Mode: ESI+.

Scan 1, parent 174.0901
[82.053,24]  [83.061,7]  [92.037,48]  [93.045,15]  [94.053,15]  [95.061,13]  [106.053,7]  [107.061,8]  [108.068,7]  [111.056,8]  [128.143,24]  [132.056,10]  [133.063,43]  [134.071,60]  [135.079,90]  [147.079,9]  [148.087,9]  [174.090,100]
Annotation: No formula scored well. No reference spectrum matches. RT 10.6 min.

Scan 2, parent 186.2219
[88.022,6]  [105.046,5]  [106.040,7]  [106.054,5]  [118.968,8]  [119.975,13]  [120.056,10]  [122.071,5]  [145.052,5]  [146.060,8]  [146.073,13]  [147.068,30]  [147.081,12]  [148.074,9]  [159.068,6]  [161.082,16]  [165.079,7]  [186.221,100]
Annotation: Best ion formula, uncertain: C12H28N+. May be an in-source fragment. RT 10.6 min.

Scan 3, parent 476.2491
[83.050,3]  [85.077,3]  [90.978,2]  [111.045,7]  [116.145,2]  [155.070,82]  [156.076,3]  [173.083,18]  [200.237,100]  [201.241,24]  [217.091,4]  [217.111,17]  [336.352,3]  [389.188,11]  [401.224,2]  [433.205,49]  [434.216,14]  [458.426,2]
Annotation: Ranked ion formulas (unconfirmed): C22H38NO10+ (score 0.31, explains 80%). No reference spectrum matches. RT 10.7 min.

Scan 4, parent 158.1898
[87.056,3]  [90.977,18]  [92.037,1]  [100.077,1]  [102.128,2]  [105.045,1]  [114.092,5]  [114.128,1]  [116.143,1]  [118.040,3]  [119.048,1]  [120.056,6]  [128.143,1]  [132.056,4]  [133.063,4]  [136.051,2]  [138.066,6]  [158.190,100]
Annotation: Likely inorganic or metal-containing ion. A better scan would help confirm this. RT 10.8 min.

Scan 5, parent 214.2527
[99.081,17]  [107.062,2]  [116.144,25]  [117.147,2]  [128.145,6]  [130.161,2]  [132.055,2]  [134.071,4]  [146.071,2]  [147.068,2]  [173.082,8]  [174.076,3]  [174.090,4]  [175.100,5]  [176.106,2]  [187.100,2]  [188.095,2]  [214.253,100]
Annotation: Best ion formula, uncertain: C14H32N+. A better scan would help confirm this. RT 10.8 min.

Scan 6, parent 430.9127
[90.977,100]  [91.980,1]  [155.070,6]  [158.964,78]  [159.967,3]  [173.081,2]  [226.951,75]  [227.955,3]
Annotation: Likely inorganic or metal-containing ion. RT 10.8 min.

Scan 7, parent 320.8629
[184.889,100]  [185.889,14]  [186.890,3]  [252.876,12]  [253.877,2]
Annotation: Likely inorganic or metal-containing ion. RT 10.8 min.

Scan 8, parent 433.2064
[83.050,7] [C5H7O+]  [101.060,3]  [111.044,16] [C6H7O2+]  [113.060,2]  [127.075,5] [C7H11O2+]  [129.055,5] [C6H9O3+]  [155.070,100]  [156.073,10]  [173.081,21]  [174.084,2]  [199.096,2]  [217.107,15] [C10H17O5+]  [218.110,2]  [261.133,2]  [345.154,2]  [389.180,8] [C18H29O9+]  [390.183,2]  [433.206,29] [precursor]
Annotation: Tentatively 1,4,7,14,17,20-hexaoxacyclohexacosane-8,13,21,26-tetrone, O=C1CCCCC(=O)OCCOCCOC(=O)CCCCC(=O)OCCOCCO1 (C20H32O10, [M+H]+). RT 10.8 min.
Possible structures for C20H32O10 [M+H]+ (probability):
1,4,7,14,17,20-hexaoxacyclohexacosane-8,13,21,26-tetrone, O=C1CCCCC(=O)OCCOCCOC(=O)CCCCC(=O)OCCOCCO1: 67%
other: 33%

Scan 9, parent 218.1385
[81.070,16] [C6H9+]  [82.946,19]  [99.082,11] [C6H11O+]  [110.071,22]  [111.044,35] [C6H7O2+]  [126.129,28] [C8H16N+]  [129.056,12] [C6H9O3+]  [136.089,15]  [137.084,12]  [155.072,44]  [156.076,17]  [158.073,10]  [172.133,61] [C9H18NO2+]  [173.081,43]  [174.086,13]  [175.098,16] [C8H15O4+]  [177.113,20] [C8H17O4+]  [218.139,100] [precursor]
Annotation: Best ion formula, uncertain: C10H20NO4+. RT 10.8 min.

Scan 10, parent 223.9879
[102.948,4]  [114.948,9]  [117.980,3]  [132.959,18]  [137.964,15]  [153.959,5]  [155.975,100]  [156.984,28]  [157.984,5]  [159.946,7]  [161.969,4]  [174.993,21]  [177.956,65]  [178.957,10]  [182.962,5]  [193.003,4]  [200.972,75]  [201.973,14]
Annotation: Likely inorganic or metal-containing ion. RT 10.9 min.

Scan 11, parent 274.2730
[83.087,1] [C6H11+]  [88.077,7]  [102.092,1]  [106.088,6]  [110.072,1]  [188.230,1]  [208.886,4]  [209.879,3]  [210.222,8] [C14H28N+]  [211.227,2]  [228.234,1] [C14H30NO+]  [236.882,5]  [237.884,1]  [239.890,3]  [256.264,6] [C16H34NO+]  [257.270,1]  [269.898,8]  [274.273,100] [precursor]
Annotation: Composition C16H36NO2+; not identified further. RT 10.9 min.

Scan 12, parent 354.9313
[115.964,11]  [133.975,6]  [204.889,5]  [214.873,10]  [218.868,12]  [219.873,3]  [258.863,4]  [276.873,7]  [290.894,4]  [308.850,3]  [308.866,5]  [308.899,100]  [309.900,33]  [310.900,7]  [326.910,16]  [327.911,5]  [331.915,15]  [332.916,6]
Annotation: Likely inorganic or metal-containing ion. RT 10.9 min.

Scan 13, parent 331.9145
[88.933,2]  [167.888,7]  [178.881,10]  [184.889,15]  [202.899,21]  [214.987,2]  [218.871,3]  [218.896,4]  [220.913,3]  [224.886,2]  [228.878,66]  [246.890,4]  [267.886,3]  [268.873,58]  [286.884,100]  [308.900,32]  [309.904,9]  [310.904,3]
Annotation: Likely inorganic or metal-containing ion. RT 10.9 min.

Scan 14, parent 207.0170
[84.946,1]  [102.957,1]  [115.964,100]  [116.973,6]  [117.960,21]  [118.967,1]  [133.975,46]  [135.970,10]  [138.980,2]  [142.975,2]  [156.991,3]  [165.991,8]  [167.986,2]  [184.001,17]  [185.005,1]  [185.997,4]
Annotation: Likely inorganic or metal-containing ion. RT 10.9 min.

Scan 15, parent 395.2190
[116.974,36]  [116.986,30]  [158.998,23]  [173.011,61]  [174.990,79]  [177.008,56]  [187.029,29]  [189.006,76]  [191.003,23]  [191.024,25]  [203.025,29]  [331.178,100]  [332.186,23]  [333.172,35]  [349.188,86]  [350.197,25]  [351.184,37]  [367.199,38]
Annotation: Mass differences fit CH3NO to 350.197. No formula scored well. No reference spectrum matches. RT 10.9 min.

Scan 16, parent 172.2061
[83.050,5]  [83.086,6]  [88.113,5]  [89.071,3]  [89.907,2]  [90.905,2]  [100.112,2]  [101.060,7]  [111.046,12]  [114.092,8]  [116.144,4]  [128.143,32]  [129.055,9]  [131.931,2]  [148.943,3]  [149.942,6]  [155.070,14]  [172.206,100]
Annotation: Best ion formula, uncertain: C11H26N+. A better scan would help confirm this. RT 10.9 min.

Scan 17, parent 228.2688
[116.144,21] [C7H18N+]  [116.952,2]  [117.147,2]  [117.960,1]  [118.967,3]  [119.975,7]  [121.973,1]  [134.962,2]  [141.984,1]  [142.991,1]  [145.956,1]  [148.089,1]  [155.977,1]  [163.943,1]  [163.965,8]  [165.965,2]  [181.975,1]  [228.268,100] [precursor]
Annotation: Best ion formula, uncertain: C15H34N+. A better scan would help confirm this. RT 10.9 min.

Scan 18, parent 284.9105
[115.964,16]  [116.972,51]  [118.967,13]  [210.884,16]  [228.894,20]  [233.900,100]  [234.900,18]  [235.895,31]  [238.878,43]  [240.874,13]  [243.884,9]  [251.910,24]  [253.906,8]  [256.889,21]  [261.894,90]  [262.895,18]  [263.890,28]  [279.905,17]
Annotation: Likely inorganic or metal-containing ion. RT 10.9 min.

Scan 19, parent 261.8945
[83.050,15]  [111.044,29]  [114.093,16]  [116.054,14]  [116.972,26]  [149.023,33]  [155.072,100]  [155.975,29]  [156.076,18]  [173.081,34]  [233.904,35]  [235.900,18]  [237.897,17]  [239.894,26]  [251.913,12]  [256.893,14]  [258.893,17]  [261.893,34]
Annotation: Likely inorganic or metal-containing ion. RT 10.9 min.

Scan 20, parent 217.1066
[83.050,14] [C5H7O+]  [89.060,9] [C4H9O2+]  [101.060,14] [C5H9O2+]  [111.044,54] [C6H7O2+]  [112.048,4]  [117.959,6]  [127.075,5] [C7H11O2+]  [129.055,26] [C6H9O3+]  [135.926,10]  [153.937,37]  [155.070,100]  [156.074,11]  [171.947,7]  [172.133,8]  [173.081,76]  [174.084,8]  [199.097,10] [C10H15O4+]  [217.106,77] [precursor]
Annotation: Best ion formula, uncertain: C10H17O5+. RT 10.9 min.

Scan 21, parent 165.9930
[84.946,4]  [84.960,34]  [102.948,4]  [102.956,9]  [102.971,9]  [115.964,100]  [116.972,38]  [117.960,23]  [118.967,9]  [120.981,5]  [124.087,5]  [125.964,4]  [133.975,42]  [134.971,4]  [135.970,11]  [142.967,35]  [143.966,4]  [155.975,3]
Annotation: Likely inorganic or metal-containing ion. RT 10.9 min.

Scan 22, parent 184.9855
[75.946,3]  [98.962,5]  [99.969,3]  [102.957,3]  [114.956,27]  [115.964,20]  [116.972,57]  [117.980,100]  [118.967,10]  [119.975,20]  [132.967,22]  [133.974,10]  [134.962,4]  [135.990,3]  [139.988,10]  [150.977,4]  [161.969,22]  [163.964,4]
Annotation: Likely inorganic or metal-containing ion. RT 10.9 min.

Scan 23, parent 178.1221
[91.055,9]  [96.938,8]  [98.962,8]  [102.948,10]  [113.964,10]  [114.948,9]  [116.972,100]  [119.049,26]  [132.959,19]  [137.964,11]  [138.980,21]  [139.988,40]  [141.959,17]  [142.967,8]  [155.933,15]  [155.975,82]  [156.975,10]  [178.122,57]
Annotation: Likely inorganic or metal-containing ion. RT 11.0 min.

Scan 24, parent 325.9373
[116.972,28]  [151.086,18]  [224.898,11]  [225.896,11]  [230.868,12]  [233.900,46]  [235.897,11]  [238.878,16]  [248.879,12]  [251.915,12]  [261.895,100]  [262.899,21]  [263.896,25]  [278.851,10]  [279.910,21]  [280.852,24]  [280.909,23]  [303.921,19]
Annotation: Likely inorganic or metal-containing ion. RT 11.0 min.

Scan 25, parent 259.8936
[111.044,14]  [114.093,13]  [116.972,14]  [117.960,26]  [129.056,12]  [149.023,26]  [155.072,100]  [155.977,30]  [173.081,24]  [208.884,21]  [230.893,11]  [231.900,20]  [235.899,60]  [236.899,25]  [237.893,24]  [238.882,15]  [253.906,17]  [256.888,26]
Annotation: Likely inorganic or metal-containing ion. RT 11.0 min.

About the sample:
Organism: Homo sapiens
MS platform: Q Exactive
Preparation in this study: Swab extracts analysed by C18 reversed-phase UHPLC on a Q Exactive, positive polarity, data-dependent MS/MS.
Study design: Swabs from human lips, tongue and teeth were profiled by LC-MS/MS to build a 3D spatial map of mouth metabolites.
Material: mouth swab
Method: C18 RP-UHPLC, Q Exactive, positive mode
Study: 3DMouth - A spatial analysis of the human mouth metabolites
